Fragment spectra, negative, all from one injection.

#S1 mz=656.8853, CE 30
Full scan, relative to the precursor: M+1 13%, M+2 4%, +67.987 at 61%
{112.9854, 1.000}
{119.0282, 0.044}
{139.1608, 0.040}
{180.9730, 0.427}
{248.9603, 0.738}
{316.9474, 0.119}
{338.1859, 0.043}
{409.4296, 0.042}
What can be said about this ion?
Likely inorganic or metal-containing ion. (p = 0.80). Retention 9.3 min.

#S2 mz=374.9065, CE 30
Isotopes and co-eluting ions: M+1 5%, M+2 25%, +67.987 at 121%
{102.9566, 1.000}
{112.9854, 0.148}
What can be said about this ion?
Reads as salt cluster ion (C5H5O10ClNa5-). (p = 0.87). Retention 9.2 min.

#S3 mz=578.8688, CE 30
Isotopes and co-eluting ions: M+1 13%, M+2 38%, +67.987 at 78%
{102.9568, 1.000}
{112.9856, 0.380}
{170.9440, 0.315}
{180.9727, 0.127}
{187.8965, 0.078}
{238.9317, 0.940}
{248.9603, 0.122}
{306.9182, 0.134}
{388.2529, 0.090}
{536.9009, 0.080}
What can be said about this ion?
Likely inorganic or metal-containing ion. (p = 0.80). Retention 9.2 min.

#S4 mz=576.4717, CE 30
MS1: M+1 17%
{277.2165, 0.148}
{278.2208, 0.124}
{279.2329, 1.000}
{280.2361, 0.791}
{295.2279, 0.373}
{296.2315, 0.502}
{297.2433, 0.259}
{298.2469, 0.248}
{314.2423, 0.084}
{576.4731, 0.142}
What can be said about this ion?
Likely formula C36H64O5 ([M-H]-, ion C36H63O5-). Class: Fatty Acyls. The selected precursor is its M+1 isotope peak. (p = 0.92). Retention 9.2 min.

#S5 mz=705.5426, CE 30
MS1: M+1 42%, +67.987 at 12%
{112.9851, 0.240}
{127.0514, 0.416} <C5H7N2O2->
{132.8394, 0.075}
{145.0613, 0.273} <C5H9N2O3->
{281.2478, 0.343} <C18H33O2->
{311.2227, 0.103} <C18H31O4->
{405.2762, 0.099} <C23H37N2O4->
{423.2860, 0.469} <C23H39N2O5->
{452.7448, 0.077}
{705.5414, 1.000} <C41H73N2O7- precursor>
Which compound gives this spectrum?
Ion formula probably C41H73N2O7-. (p = 0.84). Retention 9.2 min.

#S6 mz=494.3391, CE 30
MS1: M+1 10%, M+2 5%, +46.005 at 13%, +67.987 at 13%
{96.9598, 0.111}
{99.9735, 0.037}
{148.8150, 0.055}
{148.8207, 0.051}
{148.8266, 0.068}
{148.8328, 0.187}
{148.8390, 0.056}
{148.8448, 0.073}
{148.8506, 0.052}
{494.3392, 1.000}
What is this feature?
Ion formula probably C29H49O4S-. The selected precursor is its M+1 isotope peak. Retention 9.2 min.

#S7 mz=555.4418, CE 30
{79.9572, 0.057}
{339.3268, 1.000} <C22H43O2->
{555.4396, 0.274} <C36H59O4- precursor>
Best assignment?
Ion formula probably C36H59O4-. Another ion of the same compound would help confirm this. (p = 0.87) The spectrum may be mixed. Retention 9.2 min.

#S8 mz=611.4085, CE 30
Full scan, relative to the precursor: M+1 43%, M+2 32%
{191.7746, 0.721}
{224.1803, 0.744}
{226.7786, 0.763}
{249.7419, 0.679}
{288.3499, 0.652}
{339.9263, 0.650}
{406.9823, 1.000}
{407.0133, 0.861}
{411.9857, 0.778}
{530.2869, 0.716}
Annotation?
Ion formula probably C35H60ClO6-. Much of the strong signal is not assigned to this ion. Retention 9.2 min.

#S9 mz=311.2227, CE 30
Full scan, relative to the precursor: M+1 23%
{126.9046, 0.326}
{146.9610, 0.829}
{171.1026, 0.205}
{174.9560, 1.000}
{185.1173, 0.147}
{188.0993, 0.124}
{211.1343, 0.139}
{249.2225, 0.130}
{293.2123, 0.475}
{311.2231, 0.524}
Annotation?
Ion formula probably C18H31O4-. Retention 9.2 min.

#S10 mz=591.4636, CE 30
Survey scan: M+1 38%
{279.2336, 0.317} <C18H31O2->
{281.2485, 1.000} <C18H33O2->
{291.1973, 0.274} <C18H27O3->
{293.2122, 0.517} <C18H29O3->
{295.2278, 0.452} <C18H31O3->
{297.2444, 0.332} <C18H33O3->
{309.2067, 0.407} <C18H29O4->
{311.2238, 0.268} <C18H31O4->
{327.2178, 0.342} <C18H31O5->
{339.3271, 0.686} <C22H43O2->
Annotation?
[M-H]- of C36H64O6; a weak lead is CCCCCCCCC=CCCCCCCC(OC(=O)CCCCCCCC=CCCCCCCCC(=O)O)C(=O)O or something close to it. Class: Fatty Acyls. (p = 0.50). Retention 9.2 min.

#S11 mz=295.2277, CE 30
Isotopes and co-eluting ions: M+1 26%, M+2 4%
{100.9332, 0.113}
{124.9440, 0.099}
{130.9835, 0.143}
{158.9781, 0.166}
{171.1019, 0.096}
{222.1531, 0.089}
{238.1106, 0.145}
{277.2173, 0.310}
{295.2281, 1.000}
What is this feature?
The ion is C18H31O3-. Possibly formed in the source. Retention 9.3 min.

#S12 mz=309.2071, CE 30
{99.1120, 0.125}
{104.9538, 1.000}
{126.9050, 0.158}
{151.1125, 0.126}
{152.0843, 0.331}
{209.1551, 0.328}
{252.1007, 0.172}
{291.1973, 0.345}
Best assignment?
Ion formula probably C18H29O4-. Much of the strong signal is not assigned to this ion. The spectrum may be mixed. Retention 9.3 min.

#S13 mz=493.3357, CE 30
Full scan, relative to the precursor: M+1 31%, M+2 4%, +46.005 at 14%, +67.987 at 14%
{76.8805, 0.013}
{86.8694, 0.010}
{96.9599, 0.123} <HO4S->
{121.0041, 0.010}
{231.7756, 0.010}
{269.8592, 0.011}
{285.9836, 0.010}
{338.9827, 0.010}
{493.3358, 1.000} <C29H49O4S- precursor>
What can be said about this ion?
[M-H]- of C29H50O4S; a weak lead is beta-Sitosteryl sulfate, CCC(CCC(C)C1CCC2C3CC=C4CC(OS(=O)(=O)O)CCC4(C)C3CCC12C)C(C)C or something close to it. Class: Steroids and steroid derivatives. (p = 0.63). Retention 9.2 min.
Possible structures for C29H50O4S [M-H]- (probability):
beta-Sitosteryl sulfate, CCC(CCC(C)C1CCC2C3CC=C4CC(OS(=O)(=O)O)CCC4(C)C3CCC12C)C(C)C 29%
CCC(CCC(C)C1CCC2C3=CCC4CC(OS(=O)(=O)O)CCC4(C)C3CCC21C)C(C)C 15%
CC(C)CCCC(C)C1CCC2(C)C3CC=C4CC(OS(=O)(=O)O)CCC4(C)C3(C)CCC12C 11%
CCC(CCC(C)C1CCC2C3C=CC4CC(OS(=O)(=O)O)CCC4(C)C3CCC12C)C(C)C 6%
none of these 39%

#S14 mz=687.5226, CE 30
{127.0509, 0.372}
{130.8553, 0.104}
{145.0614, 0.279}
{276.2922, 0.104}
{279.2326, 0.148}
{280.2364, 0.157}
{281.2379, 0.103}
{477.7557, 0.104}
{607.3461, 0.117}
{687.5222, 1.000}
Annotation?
Ion formula probably C41H69N2O6-. The selected precursor is its M+2 isotope peak. The spectrum may be mixed. Retention 9.2 min.

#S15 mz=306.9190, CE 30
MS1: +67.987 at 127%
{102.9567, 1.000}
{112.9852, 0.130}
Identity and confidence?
Likely inorganic or metal-containing ion. (p = 0.65). Retention 9.3 min.

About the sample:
Sample origin: Helicoverpa armigera
MS platform: Thermo Fusion Tribrid Orbitrap
Medium: artificial diet
Method: negative mode
Material: whole larvae
Time: early response (0.5-6 h)
Treatment: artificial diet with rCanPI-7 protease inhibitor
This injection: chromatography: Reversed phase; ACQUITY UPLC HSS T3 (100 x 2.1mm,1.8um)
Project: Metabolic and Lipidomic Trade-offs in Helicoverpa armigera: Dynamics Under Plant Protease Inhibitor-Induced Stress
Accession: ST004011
